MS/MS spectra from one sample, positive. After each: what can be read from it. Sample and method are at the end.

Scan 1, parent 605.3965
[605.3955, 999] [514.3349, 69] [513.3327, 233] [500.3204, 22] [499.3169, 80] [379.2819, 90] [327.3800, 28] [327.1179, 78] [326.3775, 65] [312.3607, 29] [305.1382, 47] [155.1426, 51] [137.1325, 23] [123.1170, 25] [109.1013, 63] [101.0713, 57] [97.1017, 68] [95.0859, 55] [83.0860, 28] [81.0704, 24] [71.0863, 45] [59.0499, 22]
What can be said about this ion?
Low-mass fragments fit 137.1325 C10H17+, 123.1170 C9H15+, 109.1013 C8H13+, 101.0713 C4H9N2O+, 97.1017 C7H13+, 95.0859 C7H11+, 83.0860 C6H11+, 81.0704 C6H9+, 71.0863 C5H11+, 59.0499 C3H7O+. Eluted at 21.5 min.

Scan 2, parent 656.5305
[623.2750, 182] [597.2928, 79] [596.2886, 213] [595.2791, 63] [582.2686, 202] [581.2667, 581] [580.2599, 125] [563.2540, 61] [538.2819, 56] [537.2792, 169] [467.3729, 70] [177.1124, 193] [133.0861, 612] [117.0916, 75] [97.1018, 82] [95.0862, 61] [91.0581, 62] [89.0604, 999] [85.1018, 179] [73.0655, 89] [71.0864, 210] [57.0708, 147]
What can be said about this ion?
Likely formula C34H70O10 ([M+NH4]+, ion C34H74NO10+). Likely class: Organooxygen compounds. (p = 0.87). Eluted at 21.5 min.
Peak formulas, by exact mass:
  57.0708 C4H9+
  71.0864 C5H11+
  73.0655 C4H9O+
  85.1018 C6H13+
  95.0862 C7H11+
  97.1018 C7H13+
  117.0916 C6H13O2+
Ranked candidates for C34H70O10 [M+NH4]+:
  CCCCCCCCCCCCCCCCOCCOCCOCCOCCOCCOCCOCCOCCOCCO: 44%
  CCCCCCCCCCCCCCCCC(O)COCCOCCOCCOCCOCCOCCOCCOCCO: 5%
  CCCCCCCCOCCOCCOCCOCCOCCOCCOCCOCCOCCOCCCCCCCC: 5%
  something else: 46%

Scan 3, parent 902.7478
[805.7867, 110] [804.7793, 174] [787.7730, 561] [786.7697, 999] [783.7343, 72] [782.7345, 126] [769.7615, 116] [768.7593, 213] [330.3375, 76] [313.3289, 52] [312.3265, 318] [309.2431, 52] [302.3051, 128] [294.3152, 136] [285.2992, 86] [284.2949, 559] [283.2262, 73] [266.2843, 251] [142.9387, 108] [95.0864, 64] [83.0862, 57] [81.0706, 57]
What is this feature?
Low-mass fragments fit 95.0864 C7H11+, 83.0862 C6H11+, 81.0706 C6H9+. Eluted at 21.2 min.

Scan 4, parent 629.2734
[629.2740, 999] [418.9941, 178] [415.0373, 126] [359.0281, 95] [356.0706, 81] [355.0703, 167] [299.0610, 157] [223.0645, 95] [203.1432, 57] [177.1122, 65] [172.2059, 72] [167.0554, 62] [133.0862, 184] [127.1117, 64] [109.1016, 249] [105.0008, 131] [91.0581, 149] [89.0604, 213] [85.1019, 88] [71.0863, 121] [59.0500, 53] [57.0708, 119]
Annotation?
Low-mass fragments fit 109.1016 C8H13+, 89.0604 C4H9O2+, 85.1019 C6H13+, 71.0863 C5H11+, 59.0500 C3H7O+, 57.0708 C4H9+. Possible markers: 89.0604 (polyethylene glycol unit). Eluted at 21.3 min.

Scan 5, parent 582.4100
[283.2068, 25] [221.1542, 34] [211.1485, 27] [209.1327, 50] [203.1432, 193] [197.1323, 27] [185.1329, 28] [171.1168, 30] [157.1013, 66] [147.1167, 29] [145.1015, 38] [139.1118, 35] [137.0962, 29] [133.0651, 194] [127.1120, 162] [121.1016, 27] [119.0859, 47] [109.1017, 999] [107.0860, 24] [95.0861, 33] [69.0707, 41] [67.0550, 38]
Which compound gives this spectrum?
Low-mass fragments fit 157.1013 C12H13+, 109.1017 C8H13+. Eluted at 21.2 min.

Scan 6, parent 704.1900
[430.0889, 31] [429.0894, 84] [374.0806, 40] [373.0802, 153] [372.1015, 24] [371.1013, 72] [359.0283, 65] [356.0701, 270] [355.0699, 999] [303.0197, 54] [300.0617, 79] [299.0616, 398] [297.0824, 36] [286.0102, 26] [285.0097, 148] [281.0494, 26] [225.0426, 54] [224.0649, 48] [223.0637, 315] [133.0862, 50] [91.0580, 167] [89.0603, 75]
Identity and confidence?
Reads as siloxane background ion. (p = 0.95). Eluted at 21.4 min.

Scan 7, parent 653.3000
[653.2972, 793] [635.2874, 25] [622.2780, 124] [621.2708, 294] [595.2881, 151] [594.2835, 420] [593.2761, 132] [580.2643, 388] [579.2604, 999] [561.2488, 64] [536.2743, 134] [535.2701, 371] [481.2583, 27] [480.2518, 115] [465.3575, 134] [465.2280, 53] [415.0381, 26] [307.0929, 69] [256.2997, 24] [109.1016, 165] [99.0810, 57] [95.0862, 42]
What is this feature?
Likely formula C37H40N4O7 ([M+H]+, ion C37H41N4O7+). (p = 0.74). Eluted at 21.2 min.
Peak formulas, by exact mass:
  95.0862 C7H11+
  99.0810 C6H11O+
  109.1016 C8H13+
  307.0929 C14H15N2O6+
  480.2518 C27H34N3O5+ (loss of C10H7NO2)
  579.2604 C34H35N4O5+ (loss of C3H6O2)
  593.2761 C35H37N4O5+ (loss of C2H4O2)
  594.2835 C35H38N4O5+•
  621.2708 C36H37N4O6+ (loss of CH4O)
  653.2972 C37H41N4O7+ precursor
Ranked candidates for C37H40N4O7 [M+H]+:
  C=Cc1c2[nH]c(c1C)C=C1N=C(C(=C(O)C(=O)OC)C3=NC(=CC4=NC(=C2)C(C)=C4CC)C(C)=C3C(=O)OC)C(CCC(=O)OC)C1C: 11%
  something else: 89%

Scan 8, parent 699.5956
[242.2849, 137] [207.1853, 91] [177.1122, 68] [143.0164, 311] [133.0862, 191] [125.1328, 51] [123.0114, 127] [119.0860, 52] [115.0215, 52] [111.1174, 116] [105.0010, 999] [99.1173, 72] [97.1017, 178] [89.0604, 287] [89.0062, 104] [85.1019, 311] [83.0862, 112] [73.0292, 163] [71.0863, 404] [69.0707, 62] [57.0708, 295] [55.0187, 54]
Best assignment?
Low-mass fragments fit 125.1328 C9H17+, 119.0860 C9H11+, 111.1174 C8H15+, 99.1173 C7H15+, 97.1017 C7H13+, 89.0604 C4H9O2+, 85.1019 C6H13+, 83.0862 C6H11+, 73.0292 C3H5O2+, 71.0863 C5H11+, 69.0707 C5H9+, 57.0708 C4H9+, 55.0187 C3H3O+. Possible markers: 89.0604 (polyethylene glycol unit). Eluted at 21.5 min.

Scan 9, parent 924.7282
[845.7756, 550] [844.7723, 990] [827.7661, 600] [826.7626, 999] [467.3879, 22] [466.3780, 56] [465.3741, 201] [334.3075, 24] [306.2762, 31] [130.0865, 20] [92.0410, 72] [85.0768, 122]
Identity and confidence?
Losses from the precursor: SO3 to 844.7723. Low-mass fragments fit 85.0768 C4H9N2+. Eluted at 21.2 min.

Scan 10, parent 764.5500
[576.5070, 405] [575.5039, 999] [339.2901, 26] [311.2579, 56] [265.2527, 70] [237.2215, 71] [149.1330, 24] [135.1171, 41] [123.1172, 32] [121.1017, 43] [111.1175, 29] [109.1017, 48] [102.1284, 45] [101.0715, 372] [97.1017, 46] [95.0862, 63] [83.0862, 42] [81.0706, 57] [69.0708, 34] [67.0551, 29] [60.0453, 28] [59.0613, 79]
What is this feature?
Low-mass fragments fit 101.0715 C4H9N2O+, 95.0862 C7H11+, 81.0706 C6H9+, 59.0613 C2H7N2+. Eluted at 21.3 min.

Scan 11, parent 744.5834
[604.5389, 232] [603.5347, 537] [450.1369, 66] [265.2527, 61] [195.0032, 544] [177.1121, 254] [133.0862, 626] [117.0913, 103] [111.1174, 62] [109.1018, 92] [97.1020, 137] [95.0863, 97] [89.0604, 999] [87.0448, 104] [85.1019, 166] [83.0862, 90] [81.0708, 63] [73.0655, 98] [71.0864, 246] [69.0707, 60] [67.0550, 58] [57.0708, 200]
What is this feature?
Likely formula C38H78O12 ([M+NH4]+, ion C38H82NO12+). (p = 0.83). Eluted at 21.5 min.
Peak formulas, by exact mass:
  57.0708 C4H9+
  67.0550 C5H7+
  69.0707 C5H9+
  71.0864 C5H11+
  73.0655 C4H9O+
  81.0708 C6H9+
  83.0862 C6H11+
  85.1019 C6H13+
  87.0448 C4H7O2+
  89.0604 C4H9O2+
  95.0863 C7H11+
  97.1020 C7H13+
  109.1018 C8H13+
  111.1174 C8H15+
  117.0913 C6H13O2+
  133.0862 C6H13O3+
  177.1121 C8H17O4+
  265.2527 C18H33O+
Ranked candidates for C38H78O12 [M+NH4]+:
  CCCCCCCCCCCCCCCCOCCOCCOCCOCCOCCOCCOCCOCCOCCOCCOCCO: 49%
  something else: 51%

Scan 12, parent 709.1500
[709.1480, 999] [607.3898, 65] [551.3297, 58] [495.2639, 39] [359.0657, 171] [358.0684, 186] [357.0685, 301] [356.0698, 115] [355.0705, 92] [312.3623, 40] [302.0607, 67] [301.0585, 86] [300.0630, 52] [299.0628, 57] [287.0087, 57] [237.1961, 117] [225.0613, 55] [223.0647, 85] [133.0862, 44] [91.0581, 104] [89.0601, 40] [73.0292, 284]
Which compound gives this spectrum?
Low-mass fragments fit 89.0601 C4H9O2+, 73.0292 C3H5O2+. Eluted at 21.5 min.

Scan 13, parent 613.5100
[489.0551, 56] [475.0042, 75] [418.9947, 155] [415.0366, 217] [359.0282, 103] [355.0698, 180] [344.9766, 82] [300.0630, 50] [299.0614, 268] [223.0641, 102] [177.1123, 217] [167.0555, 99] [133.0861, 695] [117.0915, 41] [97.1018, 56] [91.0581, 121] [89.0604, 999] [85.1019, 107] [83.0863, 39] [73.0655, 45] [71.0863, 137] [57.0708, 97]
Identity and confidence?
Tentative composition C32H70NO9+. The selected precursor is its M+1 isotope peak. (p = 0.56). Eluted at 21.5 min.

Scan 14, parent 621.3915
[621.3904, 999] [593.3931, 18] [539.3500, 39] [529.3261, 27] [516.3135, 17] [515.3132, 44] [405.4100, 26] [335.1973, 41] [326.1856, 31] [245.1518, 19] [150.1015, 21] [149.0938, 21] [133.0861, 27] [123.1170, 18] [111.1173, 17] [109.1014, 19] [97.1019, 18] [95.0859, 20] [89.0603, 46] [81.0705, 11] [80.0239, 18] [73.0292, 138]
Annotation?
Low-mass fragments fit 123.1170 C9H15+, 111.1173 C8H15+, 109.1014 C8H13+, 97.1019 C7H13+, 95.0859 C7H11+, 89.0603 C4H9O2+, 81.0705 C6H9+, 80.0239 C3H2N3+, 73.0292 C3H5O2+. Possible markers: 89.0603 (polyethylene glycol unit). Eluted at 21.1 min.

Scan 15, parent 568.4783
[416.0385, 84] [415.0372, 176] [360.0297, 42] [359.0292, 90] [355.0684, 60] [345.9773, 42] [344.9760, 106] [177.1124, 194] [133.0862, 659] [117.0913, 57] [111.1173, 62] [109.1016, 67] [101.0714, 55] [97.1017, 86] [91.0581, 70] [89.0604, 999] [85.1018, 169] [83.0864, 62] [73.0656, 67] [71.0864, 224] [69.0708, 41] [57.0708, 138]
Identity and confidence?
[M+NH4]+ of C30H62O8; a weak lead is CCCCCCCCCCCCCCCCOCCOCCOCCOCCOCCOCCOCCO or something close to it. (p = 0.63). Eluted at 21.6 min.
Peak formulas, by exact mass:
  57.0708 C4H9+
  69.0708 C5H9+
  71.0864 C5H11+
  73.0656 C4H9O+
  83.0864 C6H11+
  85.1018 C6H13+
  97.1017 C7H13+
  109.1016 C8H13+
  111.1173 C8H15+
  117.0913 C6H13O2+
Ranked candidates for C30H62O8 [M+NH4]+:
  CCCCCCCCCCCCCCCCOCCOCCOCCOCCOCCOCCOCCO: 63%
  something else: 37%

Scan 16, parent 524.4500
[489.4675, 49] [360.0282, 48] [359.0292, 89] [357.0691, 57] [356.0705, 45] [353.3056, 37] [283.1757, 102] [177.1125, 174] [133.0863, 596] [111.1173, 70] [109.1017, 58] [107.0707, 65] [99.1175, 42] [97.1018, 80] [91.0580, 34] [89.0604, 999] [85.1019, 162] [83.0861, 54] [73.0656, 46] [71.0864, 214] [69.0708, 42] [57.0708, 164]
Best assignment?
[M+NH4]+ of C28H58O7; a weak lead is CCCCCCCCCCCCCCCCOCCOCCOCCOCCOCCOCCO or something close to it. Likely class: Organooxygen compounds. (p = 0.54). Eluted at 21.3 min.
Peak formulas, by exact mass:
  57.0708 C4H9+
  69.0708 C5H9+
  71.0864 C5H11+
  73.0656 C4H9O+
  83.0861 C6H11+
  85.1019 C6H13+
  97.1018 C7H13+
  99.1175 C7H15+
  107.0707 C4H11O3+
  109.1017 C8H13+
  111.1173 C8H15+
  283.1757 C12H27O7+
Ranked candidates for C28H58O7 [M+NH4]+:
  CCCCCCCCCCCCCCCCOCCOCCOCCOCCOCCOCCO: 54%
  something else: 46%

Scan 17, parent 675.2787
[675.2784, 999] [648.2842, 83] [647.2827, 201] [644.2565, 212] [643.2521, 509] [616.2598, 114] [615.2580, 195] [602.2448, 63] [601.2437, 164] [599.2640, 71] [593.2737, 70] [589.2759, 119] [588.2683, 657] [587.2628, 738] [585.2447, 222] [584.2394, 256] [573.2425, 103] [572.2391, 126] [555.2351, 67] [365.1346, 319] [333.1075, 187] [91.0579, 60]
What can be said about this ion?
Likely formula C37H40N4O7 ([M+Na]+, ion C37H40N4NaO7+). Eluted at 21.5 min.

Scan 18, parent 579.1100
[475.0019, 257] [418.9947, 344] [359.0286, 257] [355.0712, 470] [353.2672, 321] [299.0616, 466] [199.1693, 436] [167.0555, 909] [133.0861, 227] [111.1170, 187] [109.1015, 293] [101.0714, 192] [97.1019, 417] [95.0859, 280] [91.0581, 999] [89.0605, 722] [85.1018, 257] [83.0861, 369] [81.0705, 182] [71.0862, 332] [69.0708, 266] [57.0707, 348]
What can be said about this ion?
Low-mass fragments fit 111.1170 C8H15+, 109.1015 C8H13+, 101.0714 C4H9N2O+, 97.1019 C7H13+, 95.0859 C7H11+, 89.0605 C4H9O2+, 85.1018 C6H13+, 83.0861 C6H11+, 81.0705 C6H9+, 71.0862 C5H11+, 69.0708 C5H9+, 57.0707 C4H9+. Possible markers: 89.0605 (polyethylene glycol unit). Eluted at 21.2 min.

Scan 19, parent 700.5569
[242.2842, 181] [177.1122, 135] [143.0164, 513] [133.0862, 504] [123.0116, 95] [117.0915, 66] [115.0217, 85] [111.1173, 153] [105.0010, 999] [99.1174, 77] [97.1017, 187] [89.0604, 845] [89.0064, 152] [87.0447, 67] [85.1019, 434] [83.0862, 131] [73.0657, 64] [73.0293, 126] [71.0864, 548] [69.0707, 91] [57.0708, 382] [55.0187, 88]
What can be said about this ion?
Ion formula C36H78NO11+; adduct and structure open. Likely class: Organooxygen compounds. (p = 0.96). Eluted at 21.4 min.
Peak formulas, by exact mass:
  55.0187 C3H3O+
  57.0708 C4H9+
  69.0707 C5H9+
  71.0864 C5H11+
  73.0293 C3H5O2+
  73.0657 C4H9O+
  83.0862 C6H11+
  85.1019 C6H13+
  87.0447 C4H7O2+
  89.0604 C4H9O2+
  97.1017 C7H13+
  99.1174 C7H15+
  111.1173 C8H15+
  117.0915 C6H13O2+
  133.0862 C6H13O3+
  177.1122 C8H17O4+
  242.2842 C16H36N+

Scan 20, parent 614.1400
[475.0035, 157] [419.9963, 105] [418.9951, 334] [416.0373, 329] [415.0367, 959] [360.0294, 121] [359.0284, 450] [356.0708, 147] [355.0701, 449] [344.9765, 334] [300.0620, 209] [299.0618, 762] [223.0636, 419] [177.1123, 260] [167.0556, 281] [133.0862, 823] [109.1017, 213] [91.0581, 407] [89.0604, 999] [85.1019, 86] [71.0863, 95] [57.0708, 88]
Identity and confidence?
Low-mass fragments fit 109.1017 C8H13+, 89.0604 C4H9O2+, 85.1019 C6H13+, 71.0863 C5H11+, 57.0708 C4H9+. Possible markers: 89.0604 (polyethylene glycol unit). Eluted at 21.3 min.

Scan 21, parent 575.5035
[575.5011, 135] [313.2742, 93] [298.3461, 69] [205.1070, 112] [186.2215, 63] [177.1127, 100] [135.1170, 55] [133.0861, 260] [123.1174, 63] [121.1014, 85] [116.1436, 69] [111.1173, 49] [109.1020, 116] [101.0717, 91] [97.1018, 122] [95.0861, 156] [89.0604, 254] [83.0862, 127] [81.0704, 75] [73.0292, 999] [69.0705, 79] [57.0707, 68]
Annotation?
Tentative composition C37H67O4+. Eluted at 21.2 min.
Peak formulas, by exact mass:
  57.0707 C4H9+
  69.0705 C5H9+
  73.0292 C3H5O2+
  81.0704 C6H9+
  83.0862 C6H11+
  95.0861 C7H11+
  97.1018 C7H13+
  109.1020 C8H13+
  111.1173 C8H15+
  121.1014 C9H13+
  123.1174 C9H15+
  135.1170 C10H15+
  313.2742 C19H37O3+
  575.5011 C37H67O4+ precursor

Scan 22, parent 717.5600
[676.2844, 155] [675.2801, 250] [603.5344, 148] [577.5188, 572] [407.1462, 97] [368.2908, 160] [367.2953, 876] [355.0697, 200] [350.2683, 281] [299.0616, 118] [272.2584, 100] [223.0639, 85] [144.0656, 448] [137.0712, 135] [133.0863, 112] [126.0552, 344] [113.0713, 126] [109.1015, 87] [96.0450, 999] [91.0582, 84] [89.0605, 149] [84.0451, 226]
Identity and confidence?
Low-mass fragments fit 144.0656 C6H10NO3+, 113.0713 C5H9N2O+, 109.1015 C8H13+, 96.0450 C5H6NO+, 89.0605 C4H9O2+, 84.0451 C4H6NO+. Possible markers: 84.0451 (glutamate or glutamine fragment). Eluted at 21.5 min.

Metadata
Sample origin: Nostoc punctiforme
MS platform: Q Exactive
Preparation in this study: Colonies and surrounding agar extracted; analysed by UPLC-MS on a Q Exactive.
Extract: colony and surrounding agar
Genotype: wild type
Strain: ATCC 29133 (PCC 73102)
Data set: Nostoc punctiforme ATCC 29133
Accession: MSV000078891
